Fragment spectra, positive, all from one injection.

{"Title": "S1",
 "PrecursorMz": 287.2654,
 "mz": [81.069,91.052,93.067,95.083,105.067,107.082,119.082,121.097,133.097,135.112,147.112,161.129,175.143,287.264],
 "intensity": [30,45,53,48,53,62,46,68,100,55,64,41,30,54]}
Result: Low-mass fragments fit 81.069 C6H9+. Retention 8.6 min.

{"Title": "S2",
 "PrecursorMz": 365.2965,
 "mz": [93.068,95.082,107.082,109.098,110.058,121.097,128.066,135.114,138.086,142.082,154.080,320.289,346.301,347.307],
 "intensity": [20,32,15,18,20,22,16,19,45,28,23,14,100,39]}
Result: No annotation. Retention 8.5 min.

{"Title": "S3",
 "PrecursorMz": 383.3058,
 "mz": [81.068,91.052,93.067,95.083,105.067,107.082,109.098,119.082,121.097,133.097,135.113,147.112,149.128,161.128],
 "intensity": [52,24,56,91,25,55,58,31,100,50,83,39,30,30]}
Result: Low-mass fragments fit 147.112 C6H15N2O2+. Retention 8.5 min.

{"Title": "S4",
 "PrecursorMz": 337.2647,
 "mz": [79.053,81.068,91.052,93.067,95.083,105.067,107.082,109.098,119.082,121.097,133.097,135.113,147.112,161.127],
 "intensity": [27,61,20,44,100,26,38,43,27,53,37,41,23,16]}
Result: Unknown. Retention 8.0 min.

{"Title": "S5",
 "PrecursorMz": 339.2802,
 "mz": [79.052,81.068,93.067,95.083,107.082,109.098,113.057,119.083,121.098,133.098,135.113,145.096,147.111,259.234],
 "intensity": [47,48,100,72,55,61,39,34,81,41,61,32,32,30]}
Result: No confident match or formula. Retention 8.1 min.

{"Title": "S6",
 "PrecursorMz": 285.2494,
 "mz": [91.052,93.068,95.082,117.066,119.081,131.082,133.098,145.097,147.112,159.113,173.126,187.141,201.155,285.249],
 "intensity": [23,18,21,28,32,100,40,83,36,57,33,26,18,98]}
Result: Unassigned. Retention 8.6 min.

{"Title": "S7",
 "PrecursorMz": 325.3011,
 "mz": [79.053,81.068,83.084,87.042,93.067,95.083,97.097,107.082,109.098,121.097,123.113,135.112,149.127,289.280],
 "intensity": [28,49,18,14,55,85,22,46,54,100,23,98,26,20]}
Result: Low-mass fragments fit 83.084 C6H11+. Retention 8.4 min.

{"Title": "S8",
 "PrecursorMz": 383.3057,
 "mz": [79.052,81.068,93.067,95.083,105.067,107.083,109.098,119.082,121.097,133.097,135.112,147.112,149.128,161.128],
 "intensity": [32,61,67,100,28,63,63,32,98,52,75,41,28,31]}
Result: Low-mass fragments fit 149.128 C6H17N2O2+, 147.112 C6H15N2O2+. Retention 8.6 min.

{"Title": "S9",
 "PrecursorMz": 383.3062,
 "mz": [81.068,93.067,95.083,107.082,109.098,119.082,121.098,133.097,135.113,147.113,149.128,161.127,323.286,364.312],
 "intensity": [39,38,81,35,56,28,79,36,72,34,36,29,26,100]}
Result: Unassigned. Retention 8.5 min.

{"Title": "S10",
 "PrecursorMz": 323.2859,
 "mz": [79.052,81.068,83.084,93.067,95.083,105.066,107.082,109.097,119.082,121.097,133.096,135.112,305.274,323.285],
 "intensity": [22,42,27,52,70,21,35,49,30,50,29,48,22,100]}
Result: Losses from the precursor: H2O to 305.274. Retention 8.5 min.

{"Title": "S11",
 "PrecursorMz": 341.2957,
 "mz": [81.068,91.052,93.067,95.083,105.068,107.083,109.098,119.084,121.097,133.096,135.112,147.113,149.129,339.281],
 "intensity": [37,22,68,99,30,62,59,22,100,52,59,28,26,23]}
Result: Low-mass fragments fit 133.096 C5H13N2O2+. Retention 8.0 min.

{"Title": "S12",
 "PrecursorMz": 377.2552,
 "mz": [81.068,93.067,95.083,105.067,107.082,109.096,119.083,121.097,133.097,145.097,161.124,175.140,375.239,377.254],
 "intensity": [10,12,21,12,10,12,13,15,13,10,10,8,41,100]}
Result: No annotation. Retention 8.2 min.

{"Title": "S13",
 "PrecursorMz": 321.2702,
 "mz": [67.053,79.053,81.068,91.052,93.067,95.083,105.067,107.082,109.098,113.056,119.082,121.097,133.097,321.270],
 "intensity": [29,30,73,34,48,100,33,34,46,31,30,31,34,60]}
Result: Low-mass fragments fit 67.053 C5H7+. Retention 8.1 min.

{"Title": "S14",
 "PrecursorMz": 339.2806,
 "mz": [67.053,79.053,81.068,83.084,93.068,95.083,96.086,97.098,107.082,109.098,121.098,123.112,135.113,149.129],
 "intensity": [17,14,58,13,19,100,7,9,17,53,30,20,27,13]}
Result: Low-mass fragments fit 67.053 C5H7+. Retention 8.4 min.

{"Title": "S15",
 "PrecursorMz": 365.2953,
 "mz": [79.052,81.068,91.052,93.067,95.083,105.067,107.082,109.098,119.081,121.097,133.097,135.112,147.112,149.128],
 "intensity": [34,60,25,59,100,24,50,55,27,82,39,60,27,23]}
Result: Low-mass fragments fit 149.128 C6H17N2O2+. Retention 8.6 min.

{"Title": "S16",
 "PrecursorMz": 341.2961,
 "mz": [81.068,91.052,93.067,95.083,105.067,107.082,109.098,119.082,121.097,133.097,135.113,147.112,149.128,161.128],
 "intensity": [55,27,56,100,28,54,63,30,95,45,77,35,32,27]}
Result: Unassigned. Retention 7.9 min.

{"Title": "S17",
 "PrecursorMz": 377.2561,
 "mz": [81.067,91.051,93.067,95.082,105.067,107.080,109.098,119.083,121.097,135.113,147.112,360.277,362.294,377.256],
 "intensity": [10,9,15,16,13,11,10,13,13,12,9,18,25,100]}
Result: Low-mass fragments fit 107.080 C3H11N2O2+. Retention 8.0 min.

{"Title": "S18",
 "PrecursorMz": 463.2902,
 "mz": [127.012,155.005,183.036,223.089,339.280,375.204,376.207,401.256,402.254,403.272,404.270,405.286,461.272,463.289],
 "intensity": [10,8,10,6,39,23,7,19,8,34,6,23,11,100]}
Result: No confident match or formula. Retention 8.1 min.

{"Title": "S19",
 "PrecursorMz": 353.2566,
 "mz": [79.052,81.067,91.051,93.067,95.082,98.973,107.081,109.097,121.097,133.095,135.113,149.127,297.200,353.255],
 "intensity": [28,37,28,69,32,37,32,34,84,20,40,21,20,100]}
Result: Low-mass fragments fit 149.127 C6H17N2O2+, 133.095 C5H13N2O2+, 107.081 C3H11N2O2+. Retention 8.2 min.

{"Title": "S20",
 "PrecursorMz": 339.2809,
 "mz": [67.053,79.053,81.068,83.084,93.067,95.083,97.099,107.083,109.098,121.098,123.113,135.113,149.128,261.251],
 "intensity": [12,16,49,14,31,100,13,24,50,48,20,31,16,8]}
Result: Low-mass fragments fit 79.053 C6H7+, 67.053 C5H7+. Retention 8.5 min.

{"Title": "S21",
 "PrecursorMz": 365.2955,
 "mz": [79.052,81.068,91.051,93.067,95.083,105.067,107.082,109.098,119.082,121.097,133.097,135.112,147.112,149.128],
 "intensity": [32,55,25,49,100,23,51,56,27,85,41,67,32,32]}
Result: Low-mass fragments fit 149.128 C6H17N2O2+, 147.112 C6H15N2O2+. Retention 8.5 min.

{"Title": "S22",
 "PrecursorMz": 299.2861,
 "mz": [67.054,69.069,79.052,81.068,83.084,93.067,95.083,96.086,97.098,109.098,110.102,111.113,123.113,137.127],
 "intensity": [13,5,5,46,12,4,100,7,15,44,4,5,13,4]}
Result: Low-mass fragments fit 69.069 C5H9+, 67.054 C5H7+. Retention 8.2 min.

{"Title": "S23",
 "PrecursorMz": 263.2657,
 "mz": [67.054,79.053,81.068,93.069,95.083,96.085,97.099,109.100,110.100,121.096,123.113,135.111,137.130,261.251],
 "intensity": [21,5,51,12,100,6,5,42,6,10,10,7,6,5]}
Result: Low-mass fragments fit 135.111 C5H15N2O2+. Retention 8.3 min.

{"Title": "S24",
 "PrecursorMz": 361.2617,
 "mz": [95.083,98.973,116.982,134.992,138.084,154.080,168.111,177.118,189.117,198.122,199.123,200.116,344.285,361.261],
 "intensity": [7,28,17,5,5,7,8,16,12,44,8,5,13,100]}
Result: No annotation. Retention 8.1 min.

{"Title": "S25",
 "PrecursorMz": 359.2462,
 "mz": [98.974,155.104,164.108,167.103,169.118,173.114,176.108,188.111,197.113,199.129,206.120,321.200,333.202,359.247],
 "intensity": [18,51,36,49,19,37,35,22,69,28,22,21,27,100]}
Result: Not annotated. Retention 7.9 min.

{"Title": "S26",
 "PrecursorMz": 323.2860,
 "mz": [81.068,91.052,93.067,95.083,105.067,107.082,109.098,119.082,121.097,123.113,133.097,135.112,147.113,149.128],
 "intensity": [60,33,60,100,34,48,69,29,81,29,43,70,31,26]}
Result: Unknown. Retention 7.9 min.

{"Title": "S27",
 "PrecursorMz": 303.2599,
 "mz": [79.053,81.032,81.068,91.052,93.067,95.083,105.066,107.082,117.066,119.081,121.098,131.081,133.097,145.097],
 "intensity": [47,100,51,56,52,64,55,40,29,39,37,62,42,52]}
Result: No annotation. Retention 8.6 min.

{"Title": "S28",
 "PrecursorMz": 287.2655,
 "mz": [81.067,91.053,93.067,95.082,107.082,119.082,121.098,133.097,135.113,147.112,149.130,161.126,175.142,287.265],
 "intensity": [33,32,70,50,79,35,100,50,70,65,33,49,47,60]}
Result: Not annotated. Retention 7.9 min.

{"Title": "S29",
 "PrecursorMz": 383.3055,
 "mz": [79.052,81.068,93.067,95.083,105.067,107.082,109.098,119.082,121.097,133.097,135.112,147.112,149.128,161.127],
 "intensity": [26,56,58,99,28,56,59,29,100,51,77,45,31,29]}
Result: Low-mass fragments fit 149.128 C6H17N2O2+. Retention 8.6 min.

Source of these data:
Source given for the study: food metagenome
MS platform: maXis
This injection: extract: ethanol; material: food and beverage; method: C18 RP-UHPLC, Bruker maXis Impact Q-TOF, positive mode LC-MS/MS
Dataset: Global Foodomics dataset 3500
